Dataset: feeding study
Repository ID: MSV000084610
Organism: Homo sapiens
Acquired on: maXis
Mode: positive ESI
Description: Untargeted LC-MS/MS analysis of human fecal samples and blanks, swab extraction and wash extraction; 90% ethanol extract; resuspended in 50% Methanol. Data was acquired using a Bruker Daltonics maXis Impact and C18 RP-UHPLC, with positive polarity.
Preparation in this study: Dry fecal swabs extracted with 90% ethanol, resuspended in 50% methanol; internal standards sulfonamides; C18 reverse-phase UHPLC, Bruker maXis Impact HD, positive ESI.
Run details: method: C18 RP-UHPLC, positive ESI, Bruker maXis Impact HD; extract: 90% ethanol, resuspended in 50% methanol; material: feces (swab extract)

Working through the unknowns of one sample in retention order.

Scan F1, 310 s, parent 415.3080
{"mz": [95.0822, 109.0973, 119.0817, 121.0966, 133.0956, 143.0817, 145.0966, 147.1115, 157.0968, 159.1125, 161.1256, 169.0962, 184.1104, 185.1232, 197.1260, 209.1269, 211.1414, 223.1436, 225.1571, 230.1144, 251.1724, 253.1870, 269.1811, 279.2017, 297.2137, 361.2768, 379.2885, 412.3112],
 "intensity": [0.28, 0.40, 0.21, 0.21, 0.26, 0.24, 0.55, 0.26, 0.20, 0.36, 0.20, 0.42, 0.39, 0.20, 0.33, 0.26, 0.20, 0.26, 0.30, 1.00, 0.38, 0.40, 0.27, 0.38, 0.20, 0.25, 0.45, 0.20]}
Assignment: Precursor loses 3 H2O to 361.2768. Small ions: 147.1115 C6H15N2O2+, 133.0956 C5H13N2O2+.

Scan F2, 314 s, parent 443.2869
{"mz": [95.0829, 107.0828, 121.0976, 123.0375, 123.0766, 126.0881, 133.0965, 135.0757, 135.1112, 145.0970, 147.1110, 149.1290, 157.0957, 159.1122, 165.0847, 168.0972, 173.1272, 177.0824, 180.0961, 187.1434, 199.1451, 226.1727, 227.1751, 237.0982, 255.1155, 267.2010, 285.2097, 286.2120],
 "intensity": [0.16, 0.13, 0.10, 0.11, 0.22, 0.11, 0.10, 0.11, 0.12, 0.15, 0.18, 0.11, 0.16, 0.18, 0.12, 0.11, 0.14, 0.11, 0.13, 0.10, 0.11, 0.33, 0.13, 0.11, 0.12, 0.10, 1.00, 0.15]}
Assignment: Small ions: 147.1110 C6H15N2O2+, 135.1112 C5H15N2O2+.

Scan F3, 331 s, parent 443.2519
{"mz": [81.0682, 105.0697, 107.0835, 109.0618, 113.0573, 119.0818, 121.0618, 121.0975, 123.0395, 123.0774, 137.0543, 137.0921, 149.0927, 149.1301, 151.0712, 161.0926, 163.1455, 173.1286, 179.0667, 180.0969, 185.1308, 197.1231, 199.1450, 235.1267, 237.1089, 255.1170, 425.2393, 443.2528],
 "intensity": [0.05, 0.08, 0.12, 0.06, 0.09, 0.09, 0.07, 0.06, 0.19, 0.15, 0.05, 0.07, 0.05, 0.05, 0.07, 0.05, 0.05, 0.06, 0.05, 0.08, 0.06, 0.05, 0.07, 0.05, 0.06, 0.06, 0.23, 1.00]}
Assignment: Precursor loses H2O to 425.2393. Small ions: 105.0697 C8H9+.
